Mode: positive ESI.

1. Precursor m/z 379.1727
strong (>30%): 121.0999 [C9H13+] 321.1678 [C18H25O5+ loss of H3NaO2] 379.1711 [C18H28NaO7+ precursor] 319.1525 [C18H23O5+ loss of H5NaO2]
medium (5-30%): 93.0695 [C7H9+] 237.1492 177.1278 301.1618 [C15H25O6+ loss of C3H3NaO] 79.0535 [C6H7+] 261.1504 161.1322 [C12H17+] 179.1419 [C12H19O+] 139.1134 133.1012 [C10H13+] 240.1656 105.0446 95.0481 [C6H7O+] 134.1009 135.0763 [C7H12NaO+] 99.0795 [C6H11O+] 242.1483 122.1033 81.0687 [C6H9+] 151.1062 377.2198 162.1403 133.0841 238.1588
Assignment: Ion C18H28NaO7+, likely [M+Na]+ of C18H28O7; structure open. Class: Carboxylic acids and derivatives. A better scan would help confirm this. Estimated probability 0.92. tR 3.6 min.

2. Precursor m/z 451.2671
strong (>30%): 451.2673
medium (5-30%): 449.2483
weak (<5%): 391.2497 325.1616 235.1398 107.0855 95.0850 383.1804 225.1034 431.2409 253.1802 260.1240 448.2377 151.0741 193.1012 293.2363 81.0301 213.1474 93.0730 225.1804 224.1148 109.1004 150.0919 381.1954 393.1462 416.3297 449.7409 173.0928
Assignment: Low-mass fragments fit 109.1004 C8H13+, 107.0855 C8H11+, 95.0850 C7H11+. No confident formula. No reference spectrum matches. tR 3.6 min.

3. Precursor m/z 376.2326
strong (>30%): 161.1309 [C12H17+] 121.1004 [C9H13+] 239.1633 [C14H23O3+ loss of C4H11NO4] 179.1421 [C12H19O+ loss of C6H15NO6] 299.1860
medium (5-30%): 237.1461 356.2670 109.0990 93.0692 [C7H9+] 180.1471 139.1121 79.0535 [C6H7+] 197.1484 162.1320 133.1001 [C10H13+] 300.1865 135.1133 177.1282 235.1692 359.2327 117.0677 119.0873 122.1026 234.1184 241.1341 183.1069 319.1618 107.0893
Assignment: Ion C18H34NO7+, likely [M+NH4]+ of C18H30O7; structure open. A better scan would help confirm this. Estimated probability 0.93. tR 3.6 min.

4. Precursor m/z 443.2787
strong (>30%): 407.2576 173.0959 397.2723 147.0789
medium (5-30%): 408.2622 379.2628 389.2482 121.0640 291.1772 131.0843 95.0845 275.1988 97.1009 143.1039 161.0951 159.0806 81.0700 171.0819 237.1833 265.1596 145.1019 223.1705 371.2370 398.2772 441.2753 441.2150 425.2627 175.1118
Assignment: Ion C27H39O5+, likely [M+H]+ of C27H38O5; structure open. tR 3.6 min.

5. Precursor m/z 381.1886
strong (>30%): 381.1876 [C18H30NaO7+ precursor]
medium (5-30%): 321.1659 [C16H26NaO5+ loss of C2H4O2] 323.1458 [C15H24NaO6+ loss of C3H6O] 261.1462 [C16H21O3+ loss of C2H9NaO4] 121.1001 [C9H13+] 161.1293 379.2698 322.1738 379.1768
weak (<5%): 199.0424 107.0794 243.0211 185.0250 134.0414 135.1160 [C10H15+] 262.1557 [C16H22O3+•] 173.1334 114.0564 319.1552 95.0845 [C7H11+] 147.1216 91.0497 197.1491 [C10H22NaO2+ loss of C8H8O5] 89.0560 165.0677 133.1028 161.0960 [C11H13O+] 172.9397
Assignment: Best ion formula, uncertain: C18H30NaO7+. Estimated probability 0.83. tR 3.6 min.

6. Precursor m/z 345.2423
strong (>30%): 147.0791 [C10H11O+ loss of C12H22O2] 121.0640 [C8H9O+] 173.0959 [C12H13O+ loss of C10H20O2] 327.2278 309.2213
medium (5-30%): 135.1186 328.2346 158.0736 133.1002 [C10H13+] 240.2304 161.0951 [C11H13O+ loss of C11H20O2] 269.1911 159.0800 [C11H11O+ loss of C11H22O2] 149.1301 267.1782 171.0811 310.2231 199.1069 107.0852 [C8H11+] 119.0852 [C9H11+] 187.1116 [C13H15O+ loss of C9H18O2] 135.0760 175.1136 122.0685 109.0986 175.1482 129.0703 93.0676
Assignment: The ion is C22H33O3+. A better scan would help confirm this. Estimated probability 0.96. tR 3.6 min.
Structure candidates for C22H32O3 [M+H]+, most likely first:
- 13% CC(CO)C1CCC2C3C(O)CC4=CC(=O)C=CC4(C)C3CCC12C
- 10% CC(CO)C1CC(O)C2C3CCC4=CC(=O)C=CC4(C)C3CCC12C
- 7% CC(CO)C1C(O)CC2C3CCC4=CC(=O)C=CC4(C)C3CCC21C
- 6% CCC1C2CCC3=CC(=O)C=CC3(C)C2C(O)CC1(C)C(C)C(C)=O
- 5% CC(CO)C1CCC2C3CCC4=CC(=O)C=CC4(C)C3C(O)CC12C
- 59% something else

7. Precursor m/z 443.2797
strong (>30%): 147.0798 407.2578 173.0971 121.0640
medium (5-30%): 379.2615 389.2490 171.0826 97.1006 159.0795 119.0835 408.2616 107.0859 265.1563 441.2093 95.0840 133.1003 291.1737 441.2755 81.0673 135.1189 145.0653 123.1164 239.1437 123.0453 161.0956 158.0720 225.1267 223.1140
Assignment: Best ion formula, uncertain: C27H39O5+. tR 3.6 min.

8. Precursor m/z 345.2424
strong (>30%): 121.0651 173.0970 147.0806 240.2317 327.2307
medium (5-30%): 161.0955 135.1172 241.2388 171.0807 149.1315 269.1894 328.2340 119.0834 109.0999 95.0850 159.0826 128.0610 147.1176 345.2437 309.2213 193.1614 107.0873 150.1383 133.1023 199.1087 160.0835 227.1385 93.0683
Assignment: The ion is C22H33O3+. A better scan would help confirm this. tR 3.6 min.

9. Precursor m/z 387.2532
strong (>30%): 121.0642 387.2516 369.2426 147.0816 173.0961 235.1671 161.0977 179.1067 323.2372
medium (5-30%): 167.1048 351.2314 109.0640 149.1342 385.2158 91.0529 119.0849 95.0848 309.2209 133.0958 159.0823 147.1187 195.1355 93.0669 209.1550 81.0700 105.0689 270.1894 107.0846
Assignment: The ion is C24H35O4+. A better scan would help confirm this. tR 3.7 min.

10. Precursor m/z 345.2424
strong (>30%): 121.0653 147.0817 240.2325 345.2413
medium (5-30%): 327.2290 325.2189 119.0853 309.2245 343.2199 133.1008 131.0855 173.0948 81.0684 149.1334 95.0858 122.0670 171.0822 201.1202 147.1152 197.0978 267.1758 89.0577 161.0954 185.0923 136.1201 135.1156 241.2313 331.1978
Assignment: The ion is C22H33O3+. tR 3.7 min.

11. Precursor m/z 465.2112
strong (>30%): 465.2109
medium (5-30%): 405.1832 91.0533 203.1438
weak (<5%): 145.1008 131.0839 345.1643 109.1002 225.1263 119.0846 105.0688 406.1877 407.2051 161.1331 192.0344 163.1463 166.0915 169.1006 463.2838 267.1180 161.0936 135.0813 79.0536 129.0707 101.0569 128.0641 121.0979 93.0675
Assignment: Best ion formula, uncertain: C24H33O9+. tR 3.7 min.

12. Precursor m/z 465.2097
strong (>30%): 465.2091 [C22H34NaO9+ precursor]
medium (5-30%): 405.1885 [C22H29O7+ loss of H5NaO2] 406.1950
weak (<5%): 145.1012 [C11H13+] 407.2023 [C20H32NaO7+ loss of C2H2O2] 203.1445 323.1459 147.1176 182.0606 119.0846 [C9H11+] 117.0727 91.0536 [C7H7+] 185.1304 137.0966 463.2372 463.2655 133.0992 349.1649 393.1943 101.0577 95.0855 [C7H11+] 295.1426 321.1691 347.1858 107.0854 [C8H11+] 143.0855 [C11H11+] 147.0772 [C8H12NaO+] 463.1930
Assignment: Best ion formula, uncertain: C22H34NaO9+. Estimated probability 0.85. tR 3.7 min.

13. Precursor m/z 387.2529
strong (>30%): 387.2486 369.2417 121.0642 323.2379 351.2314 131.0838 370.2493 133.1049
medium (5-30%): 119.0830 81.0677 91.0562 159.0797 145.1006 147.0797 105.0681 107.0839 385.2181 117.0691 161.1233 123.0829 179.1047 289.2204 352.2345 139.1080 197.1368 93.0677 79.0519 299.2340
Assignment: The ion is C24H35O4+. tR 3.7 min.

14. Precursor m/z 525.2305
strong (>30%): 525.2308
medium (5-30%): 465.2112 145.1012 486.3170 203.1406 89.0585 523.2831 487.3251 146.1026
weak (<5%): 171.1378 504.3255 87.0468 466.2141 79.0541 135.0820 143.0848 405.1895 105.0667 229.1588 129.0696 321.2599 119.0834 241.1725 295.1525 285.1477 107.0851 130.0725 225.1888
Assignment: Best ion formula, uncertain: C24H38NaO11+. tR 3.7 min.

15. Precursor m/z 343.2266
strong (>30%): 121.0641 [C8H9O+] 343.2267 [C22H31O3+ precursor]
medium (5-30%): 147.0794 [C10H11O+ loss of C12H20O2] 307.2061 173.0954 [C12H13O+ loss of C10H18O2] 107.0844 [C8H11+] 267.1751 325.2135 [C22H29O2+ loss of H2O] 145.1011 [C11H13+ loss of C11H18O3] 133.1001 [C10H13+] 159.1166 [C12H15+ loss of C10H16O3] 147.1172 240.2302 135.1165 [C10H15+] 149.1293 119.0848 [C9H11+] 81.0707 161.0943 [C11H13O+ loss of C11H18O2] 163.1475 [C12H19+ loss of C10H12O3] 135.0770 161.1371 128.0645 134.1065 199.1044 285.1876 173.1375 268.1785
weak (<5%): 122.0697
Assignment: Ion C22H31O3+, likely [M+H]+ of C22H30O3; structure open. Class: Steroids and steroid derivatives. Estimated probability 0.80. tR 3.7 min.

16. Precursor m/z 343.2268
strong (>30%): 121.0645 [C8H9O+]
medium (5-30%): 343.2243 [C22H31O3+ precursor] 147.0795 [C10H11O+ loss of C12H20O2] 307.2078 267.1723 [C19H23O+ loss of C3H8O2] 159.1184 325.2156 105.0684 [C8H9+] 173.0929 133.0992 91.0528 [C7H7+] 135.0808 131.0830 175.1097 109.0997 [C8H13+] 142.0769 81.0696 [C6H9+] 326.2146 285.1886 149.1326 [C11H17+ loss of C11H14O3] 119.0844 [C9H11+] 95.0849 [C7H11+] 308.2105 147.1151 [C11H15+ loss of C11H16O3] 135.1142 171.0779 199.1093 145.0966
Assignment: Ion C22H31O3+, likely [M+H]+ of C22H30O3; structure open. A better scan would help confirm this. Estimated probability 0.83. tR 3.7 min.
Structure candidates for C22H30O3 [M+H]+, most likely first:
- 30% Trimegestone, CC(O)C(=O)C1(C)CCC2C3CCC4=CC(=O)CCC4=C3CCC21C
- 5% boldenone propionate, CCC(=O)OC1CCC2C3CCC4=CC(=O)C=CC4(C)C3CCC12C
- 5% CC(C)C12CCC3C(CCC4=CC(=O)C=CC43C)C1CCC2C(=O)O
- 4% 3-oxo-23,24-bisnorchola-1,4-dien-22-oate, CC(C(=O)O)C1CCC2C3CCC4=CC(=O)C=CC4(C)C3CCC12C
- 56% something else

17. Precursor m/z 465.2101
strong (>30%): 465.2081 [C22H34NaO9+ precursor]
medium (5-30%): 405.1888 [C22H29O7+ loss of H5NaO2] 145.0998 [C11H13+]
weak (<5%): 79.0528 [C6H7+] 407.1973 463.2353 323.1457 [C15H24NaO6+ loss of C7H10O3] 119.0862 225.1198 165.1258 [C11H17O+] 147.1162 [C11H15+] 295.1516 [C16H23O5+ loss of C6H11NaO4] 161.1321 [C12H17+] 91.0507 101.0588 [C5H9O2+] 173.1307 [C13H17+] 131.0855 [C10H11+] 181.1293 107.0863 463.2817 285.1715 155.1461 182.0577 278.2016 406.2018 134.0585 192.0187 118.0735
Assignment: Best ion formula, uncertain: C22H34NaO9+. A better scan would help confirm this. Estimated probability 0.85. tR 3.7 min.

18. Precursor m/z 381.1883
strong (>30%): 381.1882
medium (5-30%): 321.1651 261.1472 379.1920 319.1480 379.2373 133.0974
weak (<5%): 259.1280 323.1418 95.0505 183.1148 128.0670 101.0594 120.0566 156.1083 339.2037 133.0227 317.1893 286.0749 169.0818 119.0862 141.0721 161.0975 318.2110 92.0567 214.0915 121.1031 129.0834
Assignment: Neutral losses: C2H4O2 to 321.1651. Low-mass fragments fit 101.0594 C5H9O2+. No confident formula. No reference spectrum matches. tR 3.7 min.

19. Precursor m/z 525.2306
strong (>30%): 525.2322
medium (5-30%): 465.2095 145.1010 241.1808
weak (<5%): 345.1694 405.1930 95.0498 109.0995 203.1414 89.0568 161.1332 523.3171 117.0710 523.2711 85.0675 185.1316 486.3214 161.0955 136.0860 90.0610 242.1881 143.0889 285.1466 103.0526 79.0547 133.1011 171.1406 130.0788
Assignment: Low-mass fragments fit 136.0860 C7H10N3+. No confident formula. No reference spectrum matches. tR 3.7 min.

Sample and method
Source: Homo sapiens
Instrument: maXis
Study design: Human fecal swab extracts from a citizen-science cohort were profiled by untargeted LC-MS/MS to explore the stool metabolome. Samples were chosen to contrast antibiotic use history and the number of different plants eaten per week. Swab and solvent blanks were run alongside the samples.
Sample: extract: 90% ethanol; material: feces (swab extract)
Title: AMG 500 09202016
